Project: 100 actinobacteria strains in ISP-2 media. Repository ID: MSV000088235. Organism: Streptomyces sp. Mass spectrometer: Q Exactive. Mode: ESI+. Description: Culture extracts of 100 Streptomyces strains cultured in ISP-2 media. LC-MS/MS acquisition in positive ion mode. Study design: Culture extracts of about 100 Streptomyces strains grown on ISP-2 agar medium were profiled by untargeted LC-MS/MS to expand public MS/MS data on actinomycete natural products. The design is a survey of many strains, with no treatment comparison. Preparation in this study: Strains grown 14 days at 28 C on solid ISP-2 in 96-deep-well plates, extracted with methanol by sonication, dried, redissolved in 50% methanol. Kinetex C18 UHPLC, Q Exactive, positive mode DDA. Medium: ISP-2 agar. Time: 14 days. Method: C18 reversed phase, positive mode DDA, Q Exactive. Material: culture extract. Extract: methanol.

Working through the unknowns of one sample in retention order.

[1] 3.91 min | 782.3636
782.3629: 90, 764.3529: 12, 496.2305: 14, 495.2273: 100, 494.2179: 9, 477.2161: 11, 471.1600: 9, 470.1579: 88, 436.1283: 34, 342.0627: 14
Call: Tentative composition C31H53N9NaO13+. Estimated probability 0.53.
Peak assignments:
- m/z 782.3629 C31H53N9NaO13+ (precursor)
- m/z 764.3529 C31H51N9NaO12+ loss of H2O

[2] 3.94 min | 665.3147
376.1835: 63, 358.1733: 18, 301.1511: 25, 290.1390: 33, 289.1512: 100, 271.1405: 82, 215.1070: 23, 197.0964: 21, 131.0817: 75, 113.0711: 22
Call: Fragments with one fitting formula: 131.0817 C5H11N2O2+, 113.0711 C5H9N2O+. No confident formula. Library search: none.

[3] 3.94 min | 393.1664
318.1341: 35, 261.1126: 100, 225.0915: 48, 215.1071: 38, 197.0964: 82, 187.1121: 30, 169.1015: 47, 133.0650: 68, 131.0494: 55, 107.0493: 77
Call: Losses from the precursor: C2H5NO2 to 318.1341. Fragments with one fitting formula: 169.1015 C13H13+, 107.0493 C7H7O+. Formula candidates: C19H25N2O7+ (score 0.30, explains 100%). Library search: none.

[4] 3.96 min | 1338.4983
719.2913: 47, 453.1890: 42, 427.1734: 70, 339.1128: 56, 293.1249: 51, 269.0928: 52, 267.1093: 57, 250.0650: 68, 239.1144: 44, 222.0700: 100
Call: No confident formula. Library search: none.

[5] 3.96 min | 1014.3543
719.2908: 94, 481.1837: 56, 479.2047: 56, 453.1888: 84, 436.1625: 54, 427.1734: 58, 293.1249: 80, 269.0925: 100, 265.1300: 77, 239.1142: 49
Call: No confident formula. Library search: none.

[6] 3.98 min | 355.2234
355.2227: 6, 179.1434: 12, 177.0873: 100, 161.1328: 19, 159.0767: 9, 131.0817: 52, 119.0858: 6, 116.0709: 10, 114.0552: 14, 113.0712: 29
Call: Likely formula C18H30N2O5 ([M+H]+, ion C18H31N2O5+). Estimated probability 0.85.
Peak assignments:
- m/z 355.2227 C18H31N2O5+ (precursor)
- m/z 179.1434 C12H19O+
- m/z 177.0873 C6H13N2O4+
- m/z 161.1328 C12H17+
- m/z 159.0767 C6H11N2O3+
- m/z 131.0817 C5H11N2O2+
- m/z 119.0858 C9H11+
- m/z 116.0709 C5H10NO2+
- m/z 114.0552 C5H8NO2+
- m/z 113.0712 C5H9N2O+

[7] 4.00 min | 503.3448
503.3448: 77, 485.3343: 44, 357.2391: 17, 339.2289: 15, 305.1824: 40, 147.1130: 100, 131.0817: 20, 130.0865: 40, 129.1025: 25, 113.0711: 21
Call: Losses from the precursor: H2O to 485.3343. Fragments with one fitting formula: 147.1130 C6H15N2O2+, 131.0817 C5H11N2O2+, 130.0865 C6H12NO2+, 129.1025 C6H13N2O+, 113.0711 C5H9N2O+. Formula candidates: C24H47N4O7+ (score 0.08, explains 90%). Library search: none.

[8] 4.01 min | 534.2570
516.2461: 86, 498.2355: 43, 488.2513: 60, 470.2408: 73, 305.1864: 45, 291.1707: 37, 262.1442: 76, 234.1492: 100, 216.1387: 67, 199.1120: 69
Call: Losses from the precursor: H2O to 516.2461, 2 H2O to 498.2355, CH2O2 to 488.2513, CH2O2 + H2O to 470.2408. Formula candidates: C21H46NO10P2+ (score 0.31, explains 100%); C28H37N3NaO6+ (score 0.10, explains 100%). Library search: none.

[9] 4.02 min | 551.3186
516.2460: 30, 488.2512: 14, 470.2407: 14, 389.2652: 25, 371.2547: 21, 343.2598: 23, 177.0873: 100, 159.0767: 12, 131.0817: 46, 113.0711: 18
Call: Losses from the precursor: C6H10O5 to 389.2652, C6H12O6 to 371.2547. Fragments with one fitting formula: 131.0817 C5H11N2O2+, 113.0711 C5H9N2O+. No confident formula. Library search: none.

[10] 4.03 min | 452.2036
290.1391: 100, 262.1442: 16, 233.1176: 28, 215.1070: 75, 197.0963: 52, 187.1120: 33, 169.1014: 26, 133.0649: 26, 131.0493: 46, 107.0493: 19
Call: Tentative composition C21H30N3O8+. This ion alone may not settle the call. Estimated probability 0.50.
Peak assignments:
- m/z 290.1391 C16H20NO4+
- m/z 262.1442 C15H20NO3+
- m/z 233.1176 C14H17O3+
- m/z 215.1070 C14H15O2+
- m/z 197.0963 C14H13O+
- m/z 187.1120 C13H15O+
- m/z 169.1014 C13H13+
- m/z 133.0649 C9H9O+
- m/z 131.0493 C9H7O+
- m/z 107.0493 C7H7O+

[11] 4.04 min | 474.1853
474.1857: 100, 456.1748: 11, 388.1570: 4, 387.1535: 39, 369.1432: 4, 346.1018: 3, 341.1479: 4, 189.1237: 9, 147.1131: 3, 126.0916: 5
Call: Losses from the precursor: H2O to 456.1748. Fragments with one fitting formula: 147.1131 C6H15N2O2+, 126.0916 C7H12NO+. Formula candidates: C21H29N3NaO8+ (score 0.37, explains 89%). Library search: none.

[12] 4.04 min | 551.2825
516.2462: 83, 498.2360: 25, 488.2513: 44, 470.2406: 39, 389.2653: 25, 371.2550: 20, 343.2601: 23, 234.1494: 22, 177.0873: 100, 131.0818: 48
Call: Tentative composition C25H39N6O8+. Estimated probability 0.58.
Peak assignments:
- m/z 516.2462 C25H34N5O7+ loss of H2O + NH3
- m/z 498.2360 C25H32N5O6+ loss of 2 H2O + NH3
- m/z 488.2513 C24H34N5O6+ loss of CH5NO2
- m/z 470.2406 C24H32N5O5+ loss of CH7NO3
- m/z 234.1494 C14H20NO2+
- m/z 131.0818 C5H11N2O2+

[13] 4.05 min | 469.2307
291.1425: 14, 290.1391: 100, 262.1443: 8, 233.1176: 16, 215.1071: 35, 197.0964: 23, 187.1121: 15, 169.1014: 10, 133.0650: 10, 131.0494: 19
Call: Fragments with one fitting formula: 169.1014 C13H13+. No confident formula. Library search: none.

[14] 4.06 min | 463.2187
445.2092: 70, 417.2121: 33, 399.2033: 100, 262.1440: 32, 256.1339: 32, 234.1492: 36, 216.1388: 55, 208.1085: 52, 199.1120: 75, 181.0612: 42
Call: Tentative composition C22H31N4O7+. Estimated probability 0.81.
Peak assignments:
- m/z 445.2092 C22H29N4O6+ loss of H2O
- m/z 417.2121 C21H29N4O5+ loss of CH2O2
- m/z 399.2033 C21H27N4O4+ loss of CH2O2 + H2O
- m/z 262.1440 C15H20NO3+
- m/z 256.1339 C16H18NO2+
- m/z 234.1492 C14H20NO2+
- m/z 216.1388 C14H18NO+
- m/z 208.1085 C10H14N3O2+
- m/z 199.1120 C14H15O+
- m/z 181.0612 C8H9N2O3+

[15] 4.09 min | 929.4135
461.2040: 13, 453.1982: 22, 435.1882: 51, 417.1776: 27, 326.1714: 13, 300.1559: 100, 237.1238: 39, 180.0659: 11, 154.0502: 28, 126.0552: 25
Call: Fragments with one fitting formula: 154.0502 C7H8NO3+, 126.0552 C6H8NO2+. No confident formula. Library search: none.

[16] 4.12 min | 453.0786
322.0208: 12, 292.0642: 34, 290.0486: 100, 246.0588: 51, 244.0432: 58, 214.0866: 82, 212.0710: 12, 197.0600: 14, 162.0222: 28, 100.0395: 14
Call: Formula candidates: C19H21N2O7S2+ (score 0.51, explains 100%). Top candidate: [M+H]+ of C19H20N2O7S2. Under C19H21N2O7S2+: main product ions: 322.0208 C14H12NO4S2+, 292.0642 C14H14NO4S+, 290.0486 C14H12NO4S+, 246.0588 C13H12NO2S+, 244.0432 C13H10NO2S+, 214.0866 C13H12NO2+, 212.0710 C13H10NO2+, 162.0222 C5H8NO3S+, 100.0395 C4H6NO2+. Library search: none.

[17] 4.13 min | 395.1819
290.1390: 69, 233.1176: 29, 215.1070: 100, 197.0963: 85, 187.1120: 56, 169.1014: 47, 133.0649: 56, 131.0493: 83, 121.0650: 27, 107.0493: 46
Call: Fragments with one fitting formula: 169.1014 C13H13+, 121.0650 C8H9O+, 107.0493 C7H7O+. Formula candidates: C19H27N2O7+ (score 0.35, explains 100%). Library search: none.

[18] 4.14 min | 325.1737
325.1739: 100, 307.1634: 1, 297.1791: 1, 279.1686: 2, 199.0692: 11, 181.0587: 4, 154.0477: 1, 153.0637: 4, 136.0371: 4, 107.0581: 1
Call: Likely formula C14H26N2O5 ([M+Na]+, ion C14H26N2NaO5+). Likely class: Carboxylic acids and derivatives. Estimated probability 0.85.
Peak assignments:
- m/z 325.1739 C14H26N2NaO5+ (precursor)
- m/z 307.1634 C14H24N2NaO4+ loss of H2O
- m/z 297.1791 C13H26N2NaO4+ loss of CO
- m/z 279.1686 C13H24N2NaO3+ loss of CH2O2
- m/z 199.0692 C6H12N2NaO4+
- m/z 181.0587 C6H10N2NaO3+
- m/z 154.0477 C5H9NNaO3+
- m/z 153.0637 C5H10N2NaO2+
- m/z 136.0371 C5H7NNaO2+
- m/z 107.0581 C4H8N2Na+

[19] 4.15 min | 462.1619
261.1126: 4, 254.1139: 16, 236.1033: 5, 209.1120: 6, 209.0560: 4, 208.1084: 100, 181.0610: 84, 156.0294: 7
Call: No confident formula. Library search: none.

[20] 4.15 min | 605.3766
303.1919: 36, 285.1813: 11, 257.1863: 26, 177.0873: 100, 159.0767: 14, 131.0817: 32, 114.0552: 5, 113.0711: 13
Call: Tentative composition C28H53N4O10+. Likely class: Carboxylic acids and derivatives. Estimated probability 0.73.
Peak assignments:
- m/z 303.1919 C14H27N2O5+
- m/z 285.1813 C14H25N2O4+
- m/z 257.1863 C13H25N2O3+
- m/z 177.0873 C6H13N2O4+
- m/z 159.0767 C6H11N2O3+
- m/z 131.0817 C5H11N2O2+
- m/z 114.0552 C5H8NO2+
- m/z 113.0711 C5H9N2O+

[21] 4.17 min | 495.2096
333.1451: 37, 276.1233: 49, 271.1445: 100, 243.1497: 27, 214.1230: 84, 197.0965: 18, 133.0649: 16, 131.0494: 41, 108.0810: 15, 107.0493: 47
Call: Tentative composition C25H32N2NaO7+. This ion alone may not settle the call. Estimated probability 0.57.
Peak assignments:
- m/z 276.1233 C15H18NO4+
- m/z 243.1497 C15H19N2O+
- m/z 214.1230 C14H16NO+
- m/z 197.0965 C14H13O+
- m/z 133.0649 C9H9O+
- m/z 131.0494 C9H7O+
- m/z 108.0810 C7H10N+
- m/z 107.0493 C7H7O+

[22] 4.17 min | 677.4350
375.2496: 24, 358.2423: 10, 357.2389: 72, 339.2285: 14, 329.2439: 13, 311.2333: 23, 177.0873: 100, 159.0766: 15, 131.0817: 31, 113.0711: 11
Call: Fragments with one fitting formula: 159.0766 C6H11N2O3+, 131.0817 C5H11N2O2+, 113.0711 C5H9N2O+. No confident formula. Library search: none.

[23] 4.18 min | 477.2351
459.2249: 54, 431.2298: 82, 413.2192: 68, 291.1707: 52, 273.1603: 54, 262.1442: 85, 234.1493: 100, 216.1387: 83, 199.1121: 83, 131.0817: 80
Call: Tentative composition C23H33N4O7+. Estimated probability 0.56.
Peak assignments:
- m/z 459.2249 C23H31N4O6+ loss of H2O
- m/z 431.2298 C22H31N4O5+ loss of CH2O2
- m/z 413.2192 C22H29N4O4+ loss of CH2O2 + H2O
- m/z 291.1707 C16H23N2O3+
- m/z 273.1603 C16H21N2O2+
- m/z 262.1442 C15H20NO3+
- m/z 234.1493 C14H20NO2+
- m/z 216.1387 C14H18NO+
- m/z 199.1121 C14H15O+
- m/z 131.0817 C5H11N2O2+

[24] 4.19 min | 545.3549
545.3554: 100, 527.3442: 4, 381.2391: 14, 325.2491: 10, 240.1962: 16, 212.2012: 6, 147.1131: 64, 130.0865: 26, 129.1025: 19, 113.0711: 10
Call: Formula candidates: C26H49N4O8+ (score 0.50, explains 95%). Top candidate: [M+H]+ of C26H48N4O8. Under C26H49N4O8+: fragment formulas: 527.3442 C26H47N4O7+, 381.2391 C20H33N2O5+, 325.2491 C18H33N2O3+, 240.1962 C14H26NO2+, 212.2012 C13H26NO+, 147.1131 C6H15N2O2+, 130.0865 C6H12NO2+, 129.1025 C6H13N2O+, 113.0711 C5H9N2O+. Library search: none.

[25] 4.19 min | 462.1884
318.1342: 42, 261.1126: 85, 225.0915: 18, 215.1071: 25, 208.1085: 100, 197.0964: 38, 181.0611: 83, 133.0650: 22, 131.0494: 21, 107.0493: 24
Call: Fragments with one fitting formula: 107.0493 C7H7O+. Formula candidates: C22H28N3O8+ (score 0.08, explains 100%). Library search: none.

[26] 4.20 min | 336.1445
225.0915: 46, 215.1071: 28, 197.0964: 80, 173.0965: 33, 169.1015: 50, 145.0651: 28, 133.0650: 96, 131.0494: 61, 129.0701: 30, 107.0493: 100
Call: Tentative composition C17H22NO6+. Estimated probability 0.81.
Peak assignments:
- m/z 225.0915 C15H13O2+
- m/z 215.1071 C14H15O2+
- m/z 197.0964 C14H13O+
- m/z 173.0965 C12H13O+
- m/z 169.1015 C13H13+
- m/z 145.0651 C10H9O+
- m/z 133.0650 C9H9O+
- m/z 131.0494 C9H7O+
- m/z 129.0701 C10H9+
- m/z 107.0493 C7H7O+

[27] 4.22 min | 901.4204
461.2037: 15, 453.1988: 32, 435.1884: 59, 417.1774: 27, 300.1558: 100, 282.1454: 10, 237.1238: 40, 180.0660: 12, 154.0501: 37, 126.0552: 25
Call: Fragments with one fitting formula: 154.0501 C7H8NO3+, 126.0552 C6H8NO2+. No confident formula. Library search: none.

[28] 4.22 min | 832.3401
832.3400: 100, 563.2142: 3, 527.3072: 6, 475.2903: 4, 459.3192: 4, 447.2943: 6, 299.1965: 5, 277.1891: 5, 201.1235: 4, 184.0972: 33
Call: No confident formula. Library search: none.

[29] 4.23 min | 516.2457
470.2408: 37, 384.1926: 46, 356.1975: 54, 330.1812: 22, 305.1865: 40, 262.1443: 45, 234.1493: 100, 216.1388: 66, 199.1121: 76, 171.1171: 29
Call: Losses from the precursor: CH2O2 to 470.2408. Fragments with one fitting formula: 171.1171 C13H15+. No confident formula. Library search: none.

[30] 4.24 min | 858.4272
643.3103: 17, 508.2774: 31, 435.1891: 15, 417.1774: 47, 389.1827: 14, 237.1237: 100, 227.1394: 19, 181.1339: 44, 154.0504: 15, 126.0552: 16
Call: Fragments with one fitting formula: 154.0504 C7H8NO3+, 126.0552 C6H8NO2+. No confident formula. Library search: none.
